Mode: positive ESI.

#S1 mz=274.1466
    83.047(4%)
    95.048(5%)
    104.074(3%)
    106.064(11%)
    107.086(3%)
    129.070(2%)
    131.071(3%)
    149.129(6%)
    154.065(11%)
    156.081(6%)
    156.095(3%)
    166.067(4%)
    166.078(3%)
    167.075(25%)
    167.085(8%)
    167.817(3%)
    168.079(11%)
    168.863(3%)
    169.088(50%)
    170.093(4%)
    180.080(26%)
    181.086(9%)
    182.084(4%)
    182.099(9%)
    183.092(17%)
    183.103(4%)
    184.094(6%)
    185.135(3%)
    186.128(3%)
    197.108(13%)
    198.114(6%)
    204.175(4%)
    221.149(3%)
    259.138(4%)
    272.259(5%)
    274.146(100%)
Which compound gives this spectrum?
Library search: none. Formula: undetermined. Fragments with one fitting formula: 107.086 C8H11+. It comes off at 12.7 min.

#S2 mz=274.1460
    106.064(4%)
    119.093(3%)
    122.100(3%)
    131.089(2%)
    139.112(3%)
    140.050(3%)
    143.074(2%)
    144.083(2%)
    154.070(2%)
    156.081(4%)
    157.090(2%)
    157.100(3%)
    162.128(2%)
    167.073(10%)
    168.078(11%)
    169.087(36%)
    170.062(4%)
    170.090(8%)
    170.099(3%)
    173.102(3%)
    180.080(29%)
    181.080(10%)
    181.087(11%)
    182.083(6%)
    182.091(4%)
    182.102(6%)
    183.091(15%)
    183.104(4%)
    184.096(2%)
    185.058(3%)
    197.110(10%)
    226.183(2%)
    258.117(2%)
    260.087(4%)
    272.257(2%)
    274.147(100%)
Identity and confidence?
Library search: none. Formula: undetermined. Fragments with one fitting formula: 162.128 C11H16N+, 156.081 C11H10N+, 139.112 C9H15O+. It comes off at 12.8 min.

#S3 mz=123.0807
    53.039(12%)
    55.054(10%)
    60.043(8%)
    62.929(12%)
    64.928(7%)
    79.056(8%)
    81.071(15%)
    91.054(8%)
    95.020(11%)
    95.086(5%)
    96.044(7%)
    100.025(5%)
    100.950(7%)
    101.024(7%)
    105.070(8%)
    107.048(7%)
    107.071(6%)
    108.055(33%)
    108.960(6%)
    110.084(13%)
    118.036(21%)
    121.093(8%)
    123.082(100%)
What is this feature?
Ion formula probably C8H11O+. It comes off at 12.8 min.

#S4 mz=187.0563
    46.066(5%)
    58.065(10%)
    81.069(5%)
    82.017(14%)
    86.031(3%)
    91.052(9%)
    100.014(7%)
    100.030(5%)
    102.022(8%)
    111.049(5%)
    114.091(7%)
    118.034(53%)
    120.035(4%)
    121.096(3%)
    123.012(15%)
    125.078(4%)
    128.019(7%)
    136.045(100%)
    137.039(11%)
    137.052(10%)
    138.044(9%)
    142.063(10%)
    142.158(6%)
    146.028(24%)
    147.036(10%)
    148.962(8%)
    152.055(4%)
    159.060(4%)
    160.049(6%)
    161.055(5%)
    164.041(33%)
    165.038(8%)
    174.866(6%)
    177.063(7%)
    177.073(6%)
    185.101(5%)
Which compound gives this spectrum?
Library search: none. Formula: undetermined. It comes off at 12.8 min.

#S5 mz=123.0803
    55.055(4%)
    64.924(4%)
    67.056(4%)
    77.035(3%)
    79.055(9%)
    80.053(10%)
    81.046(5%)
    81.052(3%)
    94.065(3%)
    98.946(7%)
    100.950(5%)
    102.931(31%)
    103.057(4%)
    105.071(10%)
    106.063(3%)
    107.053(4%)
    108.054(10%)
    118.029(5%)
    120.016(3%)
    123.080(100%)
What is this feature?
The ion is C8H11O+. It comes off at 12.8 min.

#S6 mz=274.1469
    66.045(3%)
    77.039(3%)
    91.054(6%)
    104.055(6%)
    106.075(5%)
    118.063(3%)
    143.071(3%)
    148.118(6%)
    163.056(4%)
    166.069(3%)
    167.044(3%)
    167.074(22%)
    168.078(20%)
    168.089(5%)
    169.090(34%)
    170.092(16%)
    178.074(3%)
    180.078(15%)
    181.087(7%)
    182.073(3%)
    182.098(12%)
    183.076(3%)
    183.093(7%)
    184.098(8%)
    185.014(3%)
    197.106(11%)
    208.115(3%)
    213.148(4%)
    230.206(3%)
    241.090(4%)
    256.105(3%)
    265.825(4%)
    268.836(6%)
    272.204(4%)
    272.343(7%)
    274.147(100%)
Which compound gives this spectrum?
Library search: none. Formula: undetermined. Fragments with one fitting formula: 143.071 C7H11O3+. It comes off at 12.8 min.

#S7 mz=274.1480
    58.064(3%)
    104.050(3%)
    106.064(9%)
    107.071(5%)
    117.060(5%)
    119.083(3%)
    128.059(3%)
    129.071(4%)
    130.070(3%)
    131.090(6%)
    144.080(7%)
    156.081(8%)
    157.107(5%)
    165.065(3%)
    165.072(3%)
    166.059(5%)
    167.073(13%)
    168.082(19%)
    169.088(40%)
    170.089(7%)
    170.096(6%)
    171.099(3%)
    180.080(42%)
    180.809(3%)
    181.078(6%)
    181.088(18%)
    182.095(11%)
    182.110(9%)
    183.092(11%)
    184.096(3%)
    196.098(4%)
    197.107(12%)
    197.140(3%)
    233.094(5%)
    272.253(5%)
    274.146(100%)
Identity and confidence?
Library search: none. Formula: undetermined. Fragments with one fitting formula: 107.071 C4H11O3+, 58.064 C3H8N+. It comes off at 12.8 min.

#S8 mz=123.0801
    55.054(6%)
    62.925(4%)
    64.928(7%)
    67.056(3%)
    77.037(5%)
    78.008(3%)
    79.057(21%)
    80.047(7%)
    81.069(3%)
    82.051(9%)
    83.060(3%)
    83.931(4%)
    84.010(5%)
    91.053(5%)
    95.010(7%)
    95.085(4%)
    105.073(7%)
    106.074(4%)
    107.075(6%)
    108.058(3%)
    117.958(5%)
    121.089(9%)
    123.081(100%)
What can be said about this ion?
Ion formula probably C8H11O+. It comes off at 12.8 min.

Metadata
Organism or sample type: Dictyotales
Instrument: UHPLC-ESI-MS qTof
Preparation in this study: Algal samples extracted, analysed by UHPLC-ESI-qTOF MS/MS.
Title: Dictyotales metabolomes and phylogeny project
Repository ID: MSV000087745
